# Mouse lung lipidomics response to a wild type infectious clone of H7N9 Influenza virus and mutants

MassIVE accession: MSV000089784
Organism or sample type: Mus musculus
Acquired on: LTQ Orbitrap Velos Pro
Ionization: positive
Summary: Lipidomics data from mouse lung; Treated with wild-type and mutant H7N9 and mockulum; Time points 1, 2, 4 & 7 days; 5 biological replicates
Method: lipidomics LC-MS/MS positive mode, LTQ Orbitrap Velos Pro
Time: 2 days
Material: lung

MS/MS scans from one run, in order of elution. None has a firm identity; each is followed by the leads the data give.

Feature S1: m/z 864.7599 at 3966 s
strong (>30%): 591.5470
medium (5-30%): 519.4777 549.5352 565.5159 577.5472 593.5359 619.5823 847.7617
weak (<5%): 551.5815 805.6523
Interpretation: Ion formula C53H102NO7+; adduct and structure open. A better scan would help confirm this.

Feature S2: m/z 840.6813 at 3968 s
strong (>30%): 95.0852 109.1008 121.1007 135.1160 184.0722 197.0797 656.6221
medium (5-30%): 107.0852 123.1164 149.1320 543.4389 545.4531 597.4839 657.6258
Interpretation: Low-mass fragments fit 149.1320 C11H17+, 135.1160 C10H15+, 123.1164 C9H15+, 121.1007 C9H13+, 109.1008 C8H13+, 107.0852 C8H11+, 95.0852 C7H11+. No formula scored well. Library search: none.

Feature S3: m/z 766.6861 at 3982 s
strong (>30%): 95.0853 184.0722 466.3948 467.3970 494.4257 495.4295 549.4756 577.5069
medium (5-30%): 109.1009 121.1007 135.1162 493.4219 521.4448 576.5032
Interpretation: Low-mass fragments fit 135.1162 C10H15+, 121.1007 C9H13+, 109.1009 C8H13+, 95.0853 C7H11+. No formula scored well. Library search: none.

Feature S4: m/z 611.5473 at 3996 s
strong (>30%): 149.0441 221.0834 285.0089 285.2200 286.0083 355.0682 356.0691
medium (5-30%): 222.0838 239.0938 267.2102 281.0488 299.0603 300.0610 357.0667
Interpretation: No formula scored well. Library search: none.

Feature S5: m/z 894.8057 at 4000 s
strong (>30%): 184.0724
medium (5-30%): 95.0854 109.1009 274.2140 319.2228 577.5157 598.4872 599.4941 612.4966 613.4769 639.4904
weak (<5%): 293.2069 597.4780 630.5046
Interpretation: Low-mass fragments fit 109.1009 C8H13+, 95.0854 C7H11+. No formula scored well. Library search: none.

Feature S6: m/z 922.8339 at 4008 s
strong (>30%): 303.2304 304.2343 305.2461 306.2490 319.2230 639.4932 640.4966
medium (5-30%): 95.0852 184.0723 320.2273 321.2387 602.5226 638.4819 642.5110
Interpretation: Low-mass fragments fit 95.0852 C7H11+. No formula scored well. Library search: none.

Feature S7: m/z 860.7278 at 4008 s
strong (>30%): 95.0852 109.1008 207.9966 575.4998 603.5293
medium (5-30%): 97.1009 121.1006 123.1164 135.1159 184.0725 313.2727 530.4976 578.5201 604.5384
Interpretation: Low-mass fragments fit 135.1159 C10H15+, 123.1164 C9H15+, 121.1006 C9H13+, 109.1008 C8H13+, 97.1009 C7H13+, 95.0852 C7H11+. No formula scored well. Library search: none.

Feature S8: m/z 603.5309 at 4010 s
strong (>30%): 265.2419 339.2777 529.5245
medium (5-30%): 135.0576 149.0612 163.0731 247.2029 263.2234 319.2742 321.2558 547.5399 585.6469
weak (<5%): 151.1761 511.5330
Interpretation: Ion formula C39H71O4+; adduct and structure open. A better scan would help confirm this. Some main peaks are unassigned, so the spectrum may be mixed.

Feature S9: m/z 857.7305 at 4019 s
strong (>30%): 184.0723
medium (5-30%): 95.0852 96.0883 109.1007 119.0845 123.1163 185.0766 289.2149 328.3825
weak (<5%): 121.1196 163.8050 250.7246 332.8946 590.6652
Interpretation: Low-mass fragments fit 123.1163 C9H15+, 119.0845 C9H11+, 109.1007 C8H13+, 95.0852 C7H11+. No formula scored well. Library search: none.

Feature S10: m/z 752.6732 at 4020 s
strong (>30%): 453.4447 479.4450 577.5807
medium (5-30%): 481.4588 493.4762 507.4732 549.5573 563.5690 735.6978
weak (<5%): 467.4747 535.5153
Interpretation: Ion formula C46H90NO6+; adduct and structure open. A better scan would help confirm this.

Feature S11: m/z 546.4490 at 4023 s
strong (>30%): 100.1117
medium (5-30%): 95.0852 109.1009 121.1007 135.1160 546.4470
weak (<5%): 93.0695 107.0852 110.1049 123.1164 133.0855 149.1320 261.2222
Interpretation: Tentative formulas, best first: C34H60NO4+, score 0.80. Under C34H60NO4+: fragments: 149.1320 C11H17+, 135.1160 C10H15+, 123.1164 C9H15+, 121.1007 C9H13+, 109.1009 C8H13+, 107.0852 C8H11+, 95.0852 C7H11+. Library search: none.

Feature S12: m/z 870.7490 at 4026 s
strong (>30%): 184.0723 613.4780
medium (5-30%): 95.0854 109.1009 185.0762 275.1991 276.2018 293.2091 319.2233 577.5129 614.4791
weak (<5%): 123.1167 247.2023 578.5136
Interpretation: Low-mass fragments fit 109.1009 C8H13+, 95.0854 C7H11+. No formula scored well. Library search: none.

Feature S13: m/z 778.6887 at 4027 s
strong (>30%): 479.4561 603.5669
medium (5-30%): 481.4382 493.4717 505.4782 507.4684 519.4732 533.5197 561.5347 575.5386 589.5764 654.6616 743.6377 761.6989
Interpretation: Ion formula probably C48H92NO6+.

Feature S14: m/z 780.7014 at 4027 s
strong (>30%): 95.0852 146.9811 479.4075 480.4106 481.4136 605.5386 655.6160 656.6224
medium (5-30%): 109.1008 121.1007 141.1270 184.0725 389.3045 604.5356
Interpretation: Ion formula C48H94NO6+; adduct and structure open.

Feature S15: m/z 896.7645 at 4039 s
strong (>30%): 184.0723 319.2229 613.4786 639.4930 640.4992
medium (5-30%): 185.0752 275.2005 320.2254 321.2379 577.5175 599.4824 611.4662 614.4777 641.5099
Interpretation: No formula scored well. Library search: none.

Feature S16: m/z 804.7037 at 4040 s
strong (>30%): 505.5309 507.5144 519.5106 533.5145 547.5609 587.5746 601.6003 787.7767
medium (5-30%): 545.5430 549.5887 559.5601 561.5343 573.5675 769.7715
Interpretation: Ion formula C50H94NO6+; adduct and structure open. A better scan would help confirm this.

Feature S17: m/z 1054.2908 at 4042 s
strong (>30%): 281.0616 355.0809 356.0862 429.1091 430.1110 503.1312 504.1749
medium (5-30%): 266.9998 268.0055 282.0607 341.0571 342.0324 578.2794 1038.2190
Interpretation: Reads as siloxane background ion. A better scan would help confirm this. Estimated probability 0.93.

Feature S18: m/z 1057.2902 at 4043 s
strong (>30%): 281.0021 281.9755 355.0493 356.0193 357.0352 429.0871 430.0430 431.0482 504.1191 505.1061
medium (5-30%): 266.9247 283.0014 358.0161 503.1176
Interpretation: Reads as siloxane background ion. A better scan would help confirm this. Estimated probability 0.93.

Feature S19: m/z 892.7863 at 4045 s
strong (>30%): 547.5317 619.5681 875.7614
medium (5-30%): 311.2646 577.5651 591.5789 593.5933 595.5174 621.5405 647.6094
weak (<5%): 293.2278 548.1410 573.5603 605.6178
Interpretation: Ion formula probably C55H106NO7+. A better scan would help confirm this.

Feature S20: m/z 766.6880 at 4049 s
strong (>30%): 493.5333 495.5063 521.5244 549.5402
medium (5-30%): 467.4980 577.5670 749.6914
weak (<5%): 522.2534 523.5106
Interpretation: Ion formula C47H92NO6+; adduct and structure open. A better scan would help confirm this.

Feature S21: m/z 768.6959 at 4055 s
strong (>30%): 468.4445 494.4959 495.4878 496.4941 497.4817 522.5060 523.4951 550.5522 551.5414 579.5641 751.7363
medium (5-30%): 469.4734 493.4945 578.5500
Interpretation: Ion formula probably C47H92NO6+. What was isolated is the M+2 isotope of that ion.

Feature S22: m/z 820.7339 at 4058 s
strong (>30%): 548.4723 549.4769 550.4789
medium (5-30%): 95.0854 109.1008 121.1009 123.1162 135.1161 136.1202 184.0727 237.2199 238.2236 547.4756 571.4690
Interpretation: Ion formula C51H98NO6+; adduct and structure open.

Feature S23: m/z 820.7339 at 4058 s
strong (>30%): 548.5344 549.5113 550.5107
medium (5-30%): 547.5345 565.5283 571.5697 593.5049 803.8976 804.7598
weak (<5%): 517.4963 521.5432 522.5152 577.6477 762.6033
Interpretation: Ion formula probably C51H98NO6+.

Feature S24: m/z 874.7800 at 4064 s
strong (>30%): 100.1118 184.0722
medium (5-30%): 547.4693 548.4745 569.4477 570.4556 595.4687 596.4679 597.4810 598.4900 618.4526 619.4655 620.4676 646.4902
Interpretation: Low-mass fragments fit 100.1118 C6H14N+. No formula scored well. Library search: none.

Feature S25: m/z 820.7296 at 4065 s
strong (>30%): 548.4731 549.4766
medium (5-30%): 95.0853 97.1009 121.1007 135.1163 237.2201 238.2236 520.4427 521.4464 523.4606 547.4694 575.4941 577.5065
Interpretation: Ion formula probably C51H98NO6+. A better scan would help confirm this.

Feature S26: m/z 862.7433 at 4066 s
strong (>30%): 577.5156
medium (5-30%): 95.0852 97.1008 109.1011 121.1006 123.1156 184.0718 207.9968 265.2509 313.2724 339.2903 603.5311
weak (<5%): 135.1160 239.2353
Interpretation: Ion formula probably C53H100NO7+.
Assigned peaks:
  m/z 95.0852 C7H11+
  m/z 97.1008 C7H13+
  m/z 109.1011 C8H13+
  m/z 121.1006 C9H13+
  m/z 123.1156 C9H15+
  m/z 135.1160 C10H15+
  m/z 239.2353 C16H31O+
  m/z 265.2509 C18H33O+
  m/z 313.2724 C19H37O3+
  m/z 339.2903 C24H37N+•
  m/z 577.5156 C37H69O4+
  m/z 603.5311 C39H71O4+

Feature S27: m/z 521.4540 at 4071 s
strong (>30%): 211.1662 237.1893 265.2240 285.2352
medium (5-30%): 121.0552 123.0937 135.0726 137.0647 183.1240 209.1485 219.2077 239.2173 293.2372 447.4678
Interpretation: Ion formula C33H61O4+; adduct and structure open. A better scan would help confirm this. Some main peaks are unassigned, so the spectrum may be mixed.

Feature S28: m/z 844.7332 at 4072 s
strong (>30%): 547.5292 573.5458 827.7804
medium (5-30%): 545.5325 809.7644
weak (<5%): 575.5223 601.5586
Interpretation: Ion formula C53H98NO6+; adduct and structure open. A better scan would help confirm this. Estimated probability 0.98.

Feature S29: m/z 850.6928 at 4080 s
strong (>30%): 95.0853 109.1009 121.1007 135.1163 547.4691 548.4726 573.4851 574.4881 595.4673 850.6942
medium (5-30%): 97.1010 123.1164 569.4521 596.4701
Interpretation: Ion formula probably C53H94NaO6+.
